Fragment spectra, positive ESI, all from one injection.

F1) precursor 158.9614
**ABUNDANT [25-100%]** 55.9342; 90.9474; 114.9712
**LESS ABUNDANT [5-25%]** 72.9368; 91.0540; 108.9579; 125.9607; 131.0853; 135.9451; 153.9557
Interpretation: Likely inorganic or metal-containing ion. Retention 289 s.

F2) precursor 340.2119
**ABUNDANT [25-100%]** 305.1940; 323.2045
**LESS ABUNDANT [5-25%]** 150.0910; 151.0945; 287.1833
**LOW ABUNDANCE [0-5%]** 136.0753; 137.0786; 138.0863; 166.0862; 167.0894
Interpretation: Composition C18H30NO5+; not identified further. A better scan would help confirm this. Some main peaks are unassigned, so the spectrum may be mixed. Retention 235 s.

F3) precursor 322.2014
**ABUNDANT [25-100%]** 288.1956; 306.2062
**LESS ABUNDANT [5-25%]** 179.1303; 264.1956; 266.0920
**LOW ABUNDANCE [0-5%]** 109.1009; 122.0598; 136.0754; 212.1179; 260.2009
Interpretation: Composition C18H28NO4+; not identified further. Retention 279 s.

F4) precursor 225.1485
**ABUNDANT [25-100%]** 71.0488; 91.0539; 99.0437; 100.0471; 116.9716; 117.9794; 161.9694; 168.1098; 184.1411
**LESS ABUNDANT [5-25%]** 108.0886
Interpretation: Small ions: 99.0437 C5H7O2+, 91.0539 C7H7+, 71.0488 C4H7O+. Possible markers: 91.0539 (benzyl or tropylium). Retention 307 s.

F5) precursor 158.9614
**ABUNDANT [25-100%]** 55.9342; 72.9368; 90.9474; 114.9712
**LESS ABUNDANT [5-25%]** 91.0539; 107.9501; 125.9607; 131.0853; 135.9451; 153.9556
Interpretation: Likely inorganic or metal-containing ion. Retention 275 s.

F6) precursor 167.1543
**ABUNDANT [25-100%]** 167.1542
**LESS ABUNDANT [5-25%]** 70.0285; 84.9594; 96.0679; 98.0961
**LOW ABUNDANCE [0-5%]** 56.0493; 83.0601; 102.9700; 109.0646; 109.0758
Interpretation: Tentative composition C10H19N2+. The call may need more than this one scan. Retention 244 s.

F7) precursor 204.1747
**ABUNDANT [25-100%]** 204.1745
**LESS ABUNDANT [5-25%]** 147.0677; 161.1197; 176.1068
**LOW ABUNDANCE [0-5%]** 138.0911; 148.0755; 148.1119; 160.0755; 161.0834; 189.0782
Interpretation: Losses from the precursor: C4H8 to 148.1119. Small ions: 148.1119 C10H14N+. Retention 283 s.

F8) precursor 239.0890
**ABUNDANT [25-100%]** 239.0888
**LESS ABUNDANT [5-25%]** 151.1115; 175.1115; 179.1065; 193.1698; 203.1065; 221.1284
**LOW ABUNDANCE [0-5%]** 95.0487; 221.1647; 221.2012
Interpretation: Small ions: 95.0487 C6H7O+. Retention 263 s.

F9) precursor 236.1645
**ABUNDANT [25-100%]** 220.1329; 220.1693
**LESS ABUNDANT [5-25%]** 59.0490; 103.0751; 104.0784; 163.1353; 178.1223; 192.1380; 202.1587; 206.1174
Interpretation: Ion C14H22NO2+, likely [M+H]+ of C14H21NO2; structure open. Retention 242 s.
Peaks: 59.0490 C3H7O+; 103.0751 C5H11O2+; 163.1353 C11H17N+•; 178.1223 C11H16NO+ loss of C3H6O; 192.1380 C12H18NO+ loss of C2H4O; 206.1174 C12H16NO2+ loss of C2H6; 220.1329 C13H18NO2+ loss of CH4

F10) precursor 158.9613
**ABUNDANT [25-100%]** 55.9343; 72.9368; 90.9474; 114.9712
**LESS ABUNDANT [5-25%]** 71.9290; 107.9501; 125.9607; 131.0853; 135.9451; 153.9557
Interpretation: Likely inorganic or metal-containing ion. Retention 296 s.

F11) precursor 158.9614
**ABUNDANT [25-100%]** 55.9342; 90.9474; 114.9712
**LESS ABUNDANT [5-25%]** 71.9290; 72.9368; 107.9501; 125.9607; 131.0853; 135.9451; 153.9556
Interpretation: Likely inorganic or metal-containing ion. Retention 259 s.

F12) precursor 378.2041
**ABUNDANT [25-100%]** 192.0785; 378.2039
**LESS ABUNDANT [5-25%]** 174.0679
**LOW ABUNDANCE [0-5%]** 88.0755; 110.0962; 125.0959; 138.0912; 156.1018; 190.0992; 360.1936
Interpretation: Formula candidates: C17H33NO6P+ 0.79. Top candidate: [M+H]+ of C17H32NO6P. Assuming C17H33NO6P+: fragment formulas: 360.1936 C17H31NO5P+, 192.0785 C7H15NO3P+, 156.1018 C8H14NO2+, 138.0912 C8H12NO+, 88.0755 C4H10NO+. Retention 253 s.

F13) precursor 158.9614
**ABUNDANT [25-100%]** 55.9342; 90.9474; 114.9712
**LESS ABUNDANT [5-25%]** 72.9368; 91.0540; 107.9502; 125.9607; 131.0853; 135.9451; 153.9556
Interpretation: Likely inorganic or metal-containing ion. Retention 245 s.

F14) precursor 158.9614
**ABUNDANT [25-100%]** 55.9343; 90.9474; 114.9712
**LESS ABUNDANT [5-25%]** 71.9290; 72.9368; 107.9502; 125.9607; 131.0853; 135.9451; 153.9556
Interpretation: Likely inorganic or metal-containing ion. Retention 238 s.

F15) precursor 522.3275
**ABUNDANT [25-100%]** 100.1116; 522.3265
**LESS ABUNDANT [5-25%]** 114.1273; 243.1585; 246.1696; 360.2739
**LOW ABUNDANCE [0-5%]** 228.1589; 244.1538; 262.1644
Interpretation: Formula candidates: C25H48NO10+ 0.89. Assuming C25H48NO10+: peaks explained: 360.2739 C19H38NO5+, 246.1696 C12H24NO4+, 243.1585 C13H23O4+. Losses from the precursor: C6H10O5 to 360.2739. Retention 287 s.

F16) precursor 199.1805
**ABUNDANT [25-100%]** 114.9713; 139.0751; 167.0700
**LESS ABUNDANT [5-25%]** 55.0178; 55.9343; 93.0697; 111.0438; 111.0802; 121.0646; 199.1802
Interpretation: Tentative composition C11H23N2O+. The call may need more than this one scan. Some main peaks are unassigned, so the spectrum may be mixed. Retention 262 s.

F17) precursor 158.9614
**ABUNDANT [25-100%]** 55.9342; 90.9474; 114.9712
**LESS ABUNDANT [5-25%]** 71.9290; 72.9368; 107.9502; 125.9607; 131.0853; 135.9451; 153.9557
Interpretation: Likely inorganic or metal-containing ion. Retention 266 s.

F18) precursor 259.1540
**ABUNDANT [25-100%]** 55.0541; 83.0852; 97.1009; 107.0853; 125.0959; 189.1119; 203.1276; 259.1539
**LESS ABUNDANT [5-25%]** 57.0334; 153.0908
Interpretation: Ion C13H23O5+, likely [M+H]+ of C13H22O5; structure open. Class: Fatty Acyls. Retention 300 s.
Chance of each structure for C13H22O5 [M+H]+: COC(=O)CCCCCCCC(=O)OCC1CO1 (in silico): 0.05; 9-[(3-methyloxiran-2-yl)methoxy]-9-oxononanoic acid, CC1OC1COC(=O)CCCCCCCC(=O)O: 0.04; 10-(oxiran-2-ylmethoxy)-10-oxodecanoic acid, O=C(O)CCCCCCCCC(=O)OCC1CO1: 0.03; not listed: 0.88
Peaks: 55.0541 C4H7+; 57.0334 C3H5O+; 83.0852 C6H11+; 97.1009 C7H13+; 107.0853 C8H11+; 125.0959 C8H13O+; 153.0908 C9H13O2+; 189.1119 C9H17O4+ loss of C4H6O; 203.1276 C10H19O4+ loss of C3H4O; 259.1539 precursor

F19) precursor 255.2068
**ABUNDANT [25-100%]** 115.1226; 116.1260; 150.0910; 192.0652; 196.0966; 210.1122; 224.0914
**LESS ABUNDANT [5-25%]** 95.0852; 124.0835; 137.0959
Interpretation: Tentative composition C14H27N2O2+. Some main peaks are unassigned, so the spectrum may be mixed. Retention 271 s.

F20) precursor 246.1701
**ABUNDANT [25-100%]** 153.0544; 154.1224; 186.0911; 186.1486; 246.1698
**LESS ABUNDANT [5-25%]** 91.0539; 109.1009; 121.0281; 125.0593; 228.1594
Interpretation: Tentative composition C12H24NO4+. Retention 239 s.
Peaks: 91.0539 C7H7+; 109.1009 C8H13+; 121.0281 C7H5O2+; 125.0593 C7H9O2+; 154.1224 C9H16NO+ loss of C3H8O3; 186.1486 C10H20NO2+ loss of C2H4O2; 228.1594 C12H22NO3+ loss of H2O; 246.1698 precursor

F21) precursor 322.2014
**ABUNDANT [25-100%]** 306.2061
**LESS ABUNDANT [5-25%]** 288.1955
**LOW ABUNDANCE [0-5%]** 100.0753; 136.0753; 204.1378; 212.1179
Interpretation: Composition C18H28NO4+; not identified further. Retention 267 s.

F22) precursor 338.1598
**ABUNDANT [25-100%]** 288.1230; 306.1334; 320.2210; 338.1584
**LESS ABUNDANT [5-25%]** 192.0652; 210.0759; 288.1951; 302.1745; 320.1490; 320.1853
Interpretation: Ion C17H24NO6+, likely [M+H]+ of C17H23NO6; structure open. Retention 307 s.
Peaks: 192.0652 C10H10NO3+; 210.0759 C10H12NO4+; 288.1230 C16H18NO4+ loss of CH6O2; 306.1334 C16H20NO5+ loss of CH4O; 320.1490 C17H22NO5+ loss of H2O; 338.1584 precursor

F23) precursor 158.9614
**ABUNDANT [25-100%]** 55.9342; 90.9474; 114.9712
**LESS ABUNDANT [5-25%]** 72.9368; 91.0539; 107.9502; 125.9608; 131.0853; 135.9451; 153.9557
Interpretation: Likely inorganic or metal-containing ion. Retention 309 s.

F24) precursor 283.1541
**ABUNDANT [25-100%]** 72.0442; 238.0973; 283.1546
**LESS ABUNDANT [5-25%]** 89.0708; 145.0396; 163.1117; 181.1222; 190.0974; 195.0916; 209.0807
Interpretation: Tentative composition C15H23O5+. A better scan would help confirm this. Some main peaks are unassigned, so the spectrum may be mixed. Retention 278 s.

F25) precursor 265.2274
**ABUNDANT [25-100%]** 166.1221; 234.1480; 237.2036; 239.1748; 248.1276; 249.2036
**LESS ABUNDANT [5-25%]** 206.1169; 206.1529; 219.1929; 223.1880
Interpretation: Composition C16H29N2O+; not identified further. A better scan would help confirm this. Some main peaks are unassigned, so the spectrum may be mixed. Retention 300 s.

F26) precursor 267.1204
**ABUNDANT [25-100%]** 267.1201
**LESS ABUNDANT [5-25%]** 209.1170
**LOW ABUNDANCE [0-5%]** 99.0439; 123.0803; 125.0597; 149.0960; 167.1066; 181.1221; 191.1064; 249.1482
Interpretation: Ion C12H20NaO5+, likely [M+Na]+ of C12H20O5; structure open. Retention 311 s.
Peaks: 99.0439 C5H7O2+; 123.0803 C8H11O+; 125.0597 C7H9O2+; 149.0960 C10H13O+; 167.1066 C10H15O2+; 181.1221 C11H17O2+ loss of CH3NaO3; 191.1064 C12H15O2+ loss of H5NaO3; 209.1170 C12H17O3+ loss of H3NaO2; 267.1201 precursor

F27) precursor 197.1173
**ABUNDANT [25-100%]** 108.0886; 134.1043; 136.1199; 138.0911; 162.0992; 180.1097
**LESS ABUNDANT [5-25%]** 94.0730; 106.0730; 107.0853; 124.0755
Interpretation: Tentative composition C11H17O3+. This ion alone may not settle the call. Some main peaks are unassigned, so the spectrum may be mixed. Retention 292 s.

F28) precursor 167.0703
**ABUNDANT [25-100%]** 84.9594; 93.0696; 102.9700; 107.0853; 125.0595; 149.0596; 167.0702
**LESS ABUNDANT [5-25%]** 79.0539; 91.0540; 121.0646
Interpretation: Ion C9H11O3+, likely [M+H]+ of C9H10O3; structure open. Retention 281 s.
Chance of each structure for C9H10O3 [M+H]+: 3-phenyllactic acid, O=C(O)C(O)Cc1ccccc1: 0.06; 3-[5-(hydroxymethyl)furan-2-yl]-2-methylprop-2-enal, CC(C=O)=Cc1ccc(CO)o1: 0.04; not listed: 0.90
Peaks: 79.0539 C6H7+ loss of C3H4O3; 91.0540 C7H7+ loss of C2H4O3; 93.0696 C7H9+ loss of C2H2O3; 121.0646 C8H9O+ loss of CH2O2; 125.0595 C7H9O2+ loss of C2H2O; 149.0596 C9H9O2+ loss of H2O; 167.0702 precursor

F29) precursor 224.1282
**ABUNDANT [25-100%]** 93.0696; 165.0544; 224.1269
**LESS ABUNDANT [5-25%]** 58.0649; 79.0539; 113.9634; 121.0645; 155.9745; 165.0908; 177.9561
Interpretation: Tentative composition C12H18NO3+. Retention 279 s.
Peaks: 58.0649 C3H8N+; 79.0539 C6H7+; 93.0696 C7H9+; 121.0645 C8H9O+; 165.0544 C9H9O3+ loss of C3H9N; 165.0908 C10H13O2+ loss of C2H5NO; 224.1269 precursor

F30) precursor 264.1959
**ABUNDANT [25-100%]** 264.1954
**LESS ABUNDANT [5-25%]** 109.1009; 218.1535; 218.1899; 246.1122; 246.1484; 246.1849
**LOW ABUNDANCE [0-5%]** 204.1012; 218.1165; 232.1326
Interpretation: Ion C16H26NO2+, likely [M+H]+ of C16H25NO2; structure open. Retention 277 s.
Chance of each structure for C16H25NO2 [M+H]+: Lycodoline, CC1CC2CC(=O)C3CCCN4CCCC2(O)C34C1: 0.15; Fawcettimine, CC1CC2CC(=O)C3CCCN4CCCC23C4(O)C1: 0.14; CC1CC(O)C23CCCN4CCCC42C(=O)CC3C1: 0.06; not listed: 0.65
Peaks: 109.1009 C8H13+; 218.1535 C14H20NO+ loss of C2H6O; 218.1899 C15H24N+ loss of CH2O2; 246.1849 C16H24NO+ loss of H2O; 264.1954 precursor

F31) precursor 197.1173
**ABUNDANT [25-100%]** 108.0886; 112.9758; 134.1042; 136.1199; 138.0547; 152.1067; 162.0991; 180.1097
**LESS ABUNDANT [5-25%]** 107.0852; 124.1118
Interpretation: Composition C11H17O3+; not identified further. A better scan would help confirm this. Some main peaks are unassigned, so the spectrum may be mixed. Retention 267 s.

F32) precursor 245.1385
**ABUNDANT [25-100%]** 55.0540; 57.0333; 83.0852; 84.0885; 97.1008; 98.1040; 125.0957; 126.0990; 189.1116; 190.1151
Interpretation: Ion C12H21O5+, likely [M+H]+ of C12H20O5; structure open. Some main peaks are unassigned, so the spectrum may be mixed. Retention 247 s.

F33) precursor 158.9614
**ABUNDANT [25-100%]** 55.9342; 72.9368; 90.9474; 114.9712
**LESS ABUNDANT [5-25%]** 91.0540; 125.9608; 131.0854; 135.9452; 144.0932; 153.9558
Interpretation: Likely inorganic or metal-containing ion. Retention 303 s.

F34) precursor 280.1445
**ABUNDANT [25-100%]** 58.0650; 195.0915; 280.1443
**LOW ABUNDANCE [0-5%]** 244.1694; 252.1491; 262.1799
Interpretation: [M+H]+ of C17H17N3O; best candidate, uncertain: CN1CCN2c3ncccc3Cc3ccccc3C2C1=O. Retention 261 s.
Chance of each structure for C17H17N3O [M+H]+: CN1CCN2c3ncccc3Cc3ccccc3C2C1=O: 0.54; not listed: 0.46
Peaks: 58.0650 C3H8N+; 195.0915 C13H11N2+ loss of C4H7NO; 280.1443 precursor

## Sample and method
Acquired on: Orbitrap Fusion Lumos
Study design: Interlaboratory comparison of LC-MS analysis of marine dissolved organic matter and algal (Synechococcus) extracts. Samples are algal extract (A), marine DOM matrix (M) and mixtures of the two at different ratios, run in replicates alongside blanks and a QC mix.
This injection: method: positive mode, MS2, Orbitrap Fusion Lumos; material: algal extract
Study: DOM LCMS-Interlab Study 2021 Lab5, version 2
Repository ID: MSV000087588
